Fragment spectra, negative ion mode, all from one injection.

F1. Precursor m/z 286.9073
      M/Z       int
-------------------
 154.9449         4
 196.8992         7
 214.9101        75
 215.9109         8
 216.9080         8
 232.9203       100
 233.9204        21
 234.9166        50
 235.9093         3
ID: Reads as inorganic or metal-containing ion. RT 596 s. Energy setting: 20.

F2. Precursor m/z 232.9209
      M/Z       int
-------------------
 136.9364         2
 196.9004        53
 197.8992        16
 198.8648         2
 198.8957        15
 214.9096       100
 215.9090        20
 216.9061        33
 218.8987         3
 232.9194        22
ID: Reads as inorganic or metal-containing ion. RT 583 s. Energy setting: 16.

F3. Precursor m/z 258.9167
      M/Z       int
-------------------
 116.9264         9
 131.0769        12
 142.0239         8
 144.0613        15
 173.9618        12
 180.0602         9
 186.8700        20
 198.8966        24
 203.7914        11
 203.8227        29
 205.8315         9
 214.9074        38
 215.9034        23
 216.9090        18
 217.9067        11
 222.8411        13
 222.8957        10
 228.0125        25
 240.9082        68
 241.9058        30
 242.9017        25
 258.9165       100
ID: Mass differences fit 2 H2O to 222.8957, C2H4O2 to 198.8966. No formula scored well. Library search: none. RT 591 s. Energy setting: 18.

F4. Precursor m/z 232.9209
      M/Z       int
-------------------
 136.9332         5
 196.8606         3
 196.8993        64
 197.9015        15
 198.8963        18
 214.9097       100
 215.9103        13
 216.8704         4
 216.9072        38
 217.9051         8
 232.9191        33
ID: Reads as inorganic or metal-containing ion. RT 591 s. Energy setting: 16.

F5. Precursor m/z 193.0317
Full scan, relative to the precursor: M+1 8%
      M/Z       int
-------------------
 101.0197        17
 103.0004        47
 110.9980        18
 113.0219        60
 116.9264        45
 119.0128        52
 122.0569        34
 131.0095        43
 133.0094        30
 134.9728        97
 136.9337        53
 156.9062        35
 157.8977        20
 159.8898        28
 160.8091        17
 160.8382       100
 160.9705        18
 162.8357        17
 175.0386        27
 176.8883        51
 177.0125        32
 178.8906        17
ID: Reads as inorganic or metal-containing ion. A better scan would help confirm this. RT 579 s. Energy setting: 13.

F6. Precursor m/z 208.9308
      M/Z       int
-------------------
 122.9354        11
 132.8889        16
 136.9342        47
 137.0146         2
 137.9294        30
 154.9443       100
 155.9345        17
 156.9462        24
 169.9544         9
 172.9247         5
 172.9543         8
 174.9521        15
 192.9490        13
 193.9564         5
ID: Reads as inorganic or metal-containing ion. A better scan would help confirm this. RT 591 s. Energy setting: 14.

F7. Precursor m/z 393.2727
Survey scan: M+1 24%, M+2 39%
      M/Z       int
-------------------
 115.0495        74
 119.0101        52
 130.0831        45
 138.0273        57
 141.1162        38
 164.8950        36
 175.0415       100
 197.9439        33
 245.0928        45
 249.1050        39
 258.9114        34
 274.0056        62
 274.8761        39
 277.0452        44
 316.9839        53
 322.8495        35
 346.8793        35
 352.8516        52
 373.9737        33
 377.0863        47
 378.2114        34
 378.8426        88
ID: Fragments with one fitting formula: 115.0495 C4H7N2O2-. No formula scored well. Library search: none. RT 584 s. Energy setting: 29.

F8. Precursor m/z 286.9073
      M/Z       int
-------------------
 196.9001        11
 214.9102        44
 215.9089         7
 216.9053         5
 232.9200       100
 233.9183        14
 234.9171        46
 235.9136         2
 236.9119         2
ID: Reads as inorganic or metal-containing ion. RT 578 s. Energy setting: 20.

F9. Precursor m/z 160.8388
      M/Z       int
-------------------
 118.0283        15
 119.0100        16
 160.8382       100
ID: Reads as inorganic or metal-containing ion. A better scan would help confirm this. RT 596 s. Energy setting: 10.4.

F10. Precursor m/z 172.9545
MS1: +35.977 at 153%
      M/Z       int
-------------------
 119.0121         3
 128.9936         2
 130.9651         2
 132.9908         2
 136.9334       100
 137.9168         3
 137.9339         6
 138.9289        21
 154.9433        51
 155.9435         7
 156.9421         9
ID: Reads as inorganic or metal-containing ion. RT 596 s. Energy setting: 11.

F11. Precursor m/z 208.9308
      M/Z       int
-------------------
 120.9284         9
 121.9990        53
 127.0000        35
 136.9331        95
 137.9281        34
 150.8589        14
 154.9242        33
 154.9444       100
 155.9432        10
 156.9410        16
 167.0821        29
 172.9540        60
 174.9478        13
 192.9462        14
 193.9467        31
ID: Reads as inorganic or metal-containing ion. A better scan would help confirm this. RT 583 s. Energy setting: 14.

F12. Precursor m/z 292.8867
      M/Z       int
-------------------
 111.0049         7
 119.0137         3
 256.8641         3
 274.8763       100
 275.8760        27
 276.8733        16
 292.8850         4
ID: Reads as inorganic or metal-containing ion. RT 588 s. Energy setting: 21.

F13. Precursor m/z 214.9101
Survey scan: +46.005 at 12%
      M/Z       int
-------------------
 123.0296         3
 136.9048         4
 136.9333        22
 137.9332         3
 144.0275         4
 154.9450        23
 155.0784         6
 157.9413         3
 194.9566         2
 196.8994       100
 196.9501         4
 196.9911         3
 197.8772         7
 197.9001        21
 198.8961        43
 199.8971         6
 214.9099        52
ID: Reads as inorganic or metal-containing ion. RT 588 s. Energy setting: 15.

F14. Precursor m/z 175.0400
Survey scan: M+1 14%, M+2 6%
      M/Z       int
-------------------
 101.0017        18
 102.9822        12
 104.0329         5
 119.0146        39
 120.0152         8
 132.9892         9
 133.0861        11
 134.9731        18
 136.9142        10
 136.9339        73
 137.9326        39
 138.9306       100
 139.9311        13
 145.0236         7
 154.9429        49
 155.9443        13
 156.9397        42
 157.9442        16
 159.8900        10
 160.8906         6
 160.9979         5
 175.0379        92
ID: Ion formula probably C10H7O3-. A better scan would help confirm this. Much of the strong signal is not assigned to this ion. RT 581 s. Energy setting: 12.

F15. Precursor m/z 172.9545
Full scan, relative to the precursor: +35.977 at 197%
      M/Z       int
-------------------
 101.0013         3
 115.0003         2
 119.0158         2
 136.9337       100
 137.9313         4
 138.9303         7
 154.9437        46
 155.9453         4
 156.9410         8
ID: Reads as inorganic or metal-containing ion. RT 587 s. Energy setting: 11.

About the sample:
Sample origin: Homo sapiens
Acquired on: Agilent 6550 QTOF
Material: follicular fluid
Clinical group: unexplained infertility
Method: HILIC negative mode
This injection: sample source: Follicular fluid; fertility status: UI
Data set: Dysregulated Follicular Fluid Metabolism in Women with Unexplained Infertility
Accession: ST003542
